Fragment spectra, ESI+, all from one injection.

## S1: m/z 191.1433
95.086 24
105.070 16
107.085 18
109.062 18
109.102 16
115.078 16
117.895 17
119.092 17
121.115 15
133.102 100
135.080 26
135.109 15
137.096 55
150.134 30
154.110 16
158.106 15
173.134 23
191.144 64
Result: C13H19O+; most likely C13H18O as [M+H]+. No structure assigned. Eluted at 184 s.

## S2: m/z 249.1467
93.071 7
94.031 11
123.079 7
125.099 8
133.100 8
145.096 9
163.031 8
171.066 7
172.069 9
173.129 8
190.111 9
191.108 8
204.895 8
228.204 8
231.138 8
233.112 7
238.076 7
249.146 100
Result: Tentative composition C13H22NaO3+. Eluted at 207 s.

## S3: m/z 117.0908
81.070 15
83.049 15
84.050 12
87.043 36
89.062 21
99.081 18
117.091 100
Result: Tentative composition C6H13O2+. Eluted at 208 s.
Peak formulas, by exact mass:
117.091 = C6H13O2+ precursor
99.081 = C6H11O+ loss of H2O
87.043 = C4H7O2+ loss of C2H6
83.049 = C5H7O+ loss of CH6O
81.070 = C6H9+ loss of 2 H2O
Structure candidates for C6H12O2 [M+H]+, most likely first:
2-Methylvaleric Acid, CCCC(C)C(=O)O: 0.13
CCC(C)CC(=O)O: 0.06
2-ethylbutyric acid, CCC(CC)C(=O)O: 0.04
2-methylcyclopentane-1,3-diol, CC1C(O)CCC1O: 0.03
none of these: 0.74

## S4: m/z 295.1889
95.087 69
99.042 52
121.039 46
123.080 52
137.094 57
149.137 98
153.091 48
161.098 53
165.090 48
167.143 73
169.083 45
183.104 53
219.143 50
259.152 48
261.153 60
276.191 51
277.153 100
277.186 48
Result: Tentative composition C17H27O4+. This scan alone may not settle the call. Much of the strong signal is not assigned to this ion. Eluted at 208 s.

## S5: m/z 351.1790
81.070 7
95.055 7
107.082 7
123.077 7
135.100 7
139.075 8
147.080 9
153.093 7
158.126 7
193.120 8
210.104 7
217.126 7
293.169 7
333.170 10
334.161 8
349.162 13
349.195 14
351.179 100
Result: Tentative composition C17H28NaO6+. This spectrum alone may not be enough to confirm it. Eluted at 197 s.

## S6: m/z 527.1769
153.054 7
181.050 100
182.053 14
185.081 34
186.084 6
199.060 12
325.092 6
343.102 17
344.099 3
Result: Tentatively COc1cc(C(=O)OCC2OC(Oc3cc(OC)c(OC)c(OC)c3)C(O)C(O)C2O)cc(OC)c1O or a related isomer (C24H30O13, [M+H]+). Eluted at 200 s.
Peak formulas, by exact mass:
343.102 = C15H19O9+ loss of C9H12O4
325.092 = C15H17O8+
199.060 = C9H11O5+
185.081 = C9H13O4+
181.050 = C9H9O4+
153.054 = C8H9O3+
Structure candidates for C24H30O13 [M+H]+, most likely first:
COc1cc(C(=O)OCC2OC(Oc3cc(OC)c(OC)c(OC)c3)C(O)C(O)C2O)cc(OC)c1O: 0.12
COc1cc(OC)c(OC2OC(COC(=O)c3cc(OC)c(O)c(OC)c3)C(O)C(O)C2O)c(OC)c1 (in silico): 0.04
none of these: 0.84

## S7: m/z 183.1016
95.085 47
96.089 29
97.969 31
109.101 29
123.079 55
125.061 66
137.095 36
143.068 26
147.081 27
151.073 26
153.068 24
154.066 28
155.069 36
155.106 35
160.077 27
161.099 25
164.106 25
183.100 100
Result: C10H15O3+; most likely C10H14O3 as [M+H]+. No structure assigned. Eluted at 207 s.

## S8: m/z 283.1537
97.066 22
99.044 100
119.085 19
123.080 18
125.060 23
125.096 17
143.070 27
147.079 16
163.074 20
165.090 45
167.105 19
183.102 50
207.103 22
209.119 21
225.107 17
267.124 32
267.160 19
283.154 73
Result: The ion is C15H23O5+. This scan alone may not settle the call. Eluted at 186 s.

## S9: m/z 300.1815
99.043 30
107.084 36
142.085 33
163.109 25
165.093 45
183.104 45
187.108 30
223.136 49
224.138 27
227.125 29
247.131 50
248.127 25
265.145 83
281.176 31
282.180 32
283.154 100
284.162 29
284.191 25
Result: Tentative composition C15H26NO5+. Eluted at 207 s.

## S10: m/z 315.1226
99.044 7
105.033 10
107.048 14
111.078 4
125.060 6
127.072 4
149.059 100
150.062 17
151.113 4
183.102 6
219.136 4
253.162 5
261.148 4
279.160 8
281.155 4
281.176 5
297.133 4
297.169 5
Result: C18H19O5+; most likely C18H18O5 as [M+H]+. No structure assigned. This scan alone may not settle the call. Eluted at 191 s.
Peak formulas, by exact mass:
183.102 = C10H15O3+ loss of C8H4O2
149.059 = C9H9O2+ loss of C9H10O3
125.060 = C7H9O2+ loss of C11H10O3
107.048 = C7H7O+
105.033 = C7H5O+
99.044 = C5H7O2+
Structure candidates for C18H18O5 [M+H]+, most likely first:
4'-Hydroxyenterolactone, O=C1OCC(Cc2ccc(O)c(O)c2)C1Cc1cccc(O)c1: 0.14
Diethylene glycol dibenzoate, O=C(OCCOCCOC(=O)c1ccccc1)c1ccccc1: 0.05
none of these: 0.81

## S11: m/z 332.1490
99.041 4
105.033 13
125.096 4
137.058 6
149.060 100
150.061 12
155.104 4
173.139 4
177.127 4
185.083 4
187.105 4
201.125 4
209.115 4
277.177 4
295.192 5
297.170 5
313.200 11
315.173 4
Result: Tentative composition C18H22NO5+. Eluted at 193 s.
Peak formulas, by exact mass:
177.127 = C12H17O+ loss of C6H5NO4
149.060 = C9H9O2+ loss of C9H13NO3
105.033 = C7H5O+

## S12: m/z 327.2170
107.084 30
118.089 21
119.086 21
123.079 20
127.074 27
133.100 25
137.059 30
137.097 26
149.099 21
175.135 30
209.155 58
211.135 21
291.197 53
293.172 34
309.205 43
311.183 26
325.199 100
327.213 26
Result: C18H31O5+; most likely C18H30O5 as [M+H]+. No structure assigned. Eluted at 201 s.

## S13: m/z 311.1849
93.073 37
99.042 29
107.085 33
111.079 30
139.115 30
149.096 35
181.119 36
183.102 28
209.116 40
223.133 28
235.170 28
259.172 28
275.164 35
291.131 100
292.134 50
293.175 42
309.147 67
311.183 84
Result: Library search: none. Formula: undetermined. Precursor loses H2O to 293.175, 2 H2O to 275.164. Low-mass fragments fit 149.096 C10H13O+, 107.085 C8H11+. Eluted at 194 s.

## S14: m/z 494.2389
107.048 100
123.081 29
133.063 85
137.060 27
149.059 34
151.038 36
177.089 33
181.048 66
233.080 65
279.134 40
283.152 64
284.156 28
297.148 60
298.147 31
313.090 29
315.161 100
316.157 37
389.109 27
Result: The ion is C25H36NO9+. This scan alone may not settle the call. Eluted at 198 s.

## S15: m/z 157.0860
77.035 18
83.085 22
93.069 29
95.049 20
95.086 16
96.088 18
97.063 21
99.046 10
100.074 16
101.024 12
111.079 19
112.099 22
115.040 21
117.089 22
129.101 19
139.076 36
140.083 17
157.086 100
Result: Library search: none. Formula: undetermined. Precursor loses H2O to 139.076, C3H6 to 115.040, CH2O2 + H2O to 93.069, C2H2O3 to 83.085. Low-mass fragments fit 139.076 C8H11O2+, 115.040 C5H7O3+, 101.024 C4H5O3+, 95.086 C7H11+, 83.085 C6H11+. Eluted at 208 s.

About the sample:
Source: Homo sapiens
Mass spectrometer: maXis
Preparation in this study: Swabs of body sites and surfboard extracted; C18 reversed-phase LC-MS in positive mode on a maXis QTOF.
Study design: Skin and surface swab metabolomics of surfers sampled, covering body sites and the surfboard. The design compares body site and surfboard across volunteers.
Run details: material: skin swab: Hand; method: C18 reversed phase, positive mode, maXis
Study: Surferbiome Ireland
